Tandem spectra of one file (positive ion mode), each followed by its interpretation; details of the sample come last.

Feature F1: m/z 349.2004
52.0390 : 30
64.0488 : 28
81.0697 : 45 [C6H9+]
83.0493 : 65 [C5H7O+]
91.0542 : 43 [C7H7+]
93.0703 : 52 [C7H9+]
95.0851 : 100 [C7H11+]
96.1260 : 27
107.0855 : 34 [C8H11+]
108.1144 : 25
119.0850 : 35 [C9H11+]
121.1007 : 62 [C9H13+]
135.0811 : 37 [C9H11O+]
195.0184 : 31
221.1336 : 44
Assignment: Best ion formula, uncertain: C20H29O5+.

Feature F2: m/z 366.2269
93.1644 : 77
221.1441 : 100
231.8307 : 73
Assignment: Best ion formula, uncertain: C20H32NO5+. A better scan would help confirm this. Much of the strong signal is not assigned to this ion.

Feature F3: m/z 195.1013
83.0127 : 1 [C4H3O2+]
83.0491 : 3 [C5H7O+]
91.0540 : 1 [C7H7+]
107.0855 : 3 [C8H11+ (C3H4O3 lost)]
109.1014 : 1 [C8H13+ (C3H2O3 lost)]
119.0856 : 1 [C9H11+ (C2H4O3 lost)]
135.0803 : 3 [C9H11O+ (C2H4O2 lost)]
139.1117 : 2 [C9H15O+ (C2O2 lost)]
147.0806 : 1 [C10H11O+ (CH4O2 lost)]
163.0752 : 3 [C10H11O2+ (CH4O lost)]
167.1064 : 1 [C10H15O2+ (CO lost)]
177.0908 : 6 [C11H13O2+ (H2O lost)]
195.1014 : 100 [C11H15O3+ precursor]
Assignment: Ion C11H15O3+, likely [M+H]+ of C11H14O3; structure open.
Chance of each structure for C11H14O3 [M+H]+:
- nectriapyrone, CC=C(C)c1cc(OC)c(C)c(=O)o1 19%
- 6-[(E)-but-2-en-2-yl]-2-methoxy-3-methylpyran-4-one, CC=C(C)c1cc(=O)c(C)c(OC)o1 3%
- 6-methoxy-3,5-dimethyl-4-prop-2-enylpyran-2-one, C=CCc1c(C)c(OC)oc(=O)c1C 3%
- not listed 75%

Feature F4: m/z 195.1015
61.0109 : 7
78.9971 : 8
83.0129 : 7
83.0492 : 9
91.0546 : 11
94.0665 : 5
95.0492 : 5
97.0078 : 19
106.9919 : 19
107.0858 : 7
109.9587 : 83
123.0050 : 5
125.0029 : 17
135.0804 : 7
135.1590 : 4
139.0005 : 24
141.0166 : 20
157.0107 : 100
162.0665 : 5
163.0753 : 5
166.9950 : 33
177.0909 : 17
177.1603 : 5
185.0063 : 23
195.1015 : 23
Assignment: Best ion formula, uncertain: C11H15O3+. Much of the strong signal is not assigned to this ion.
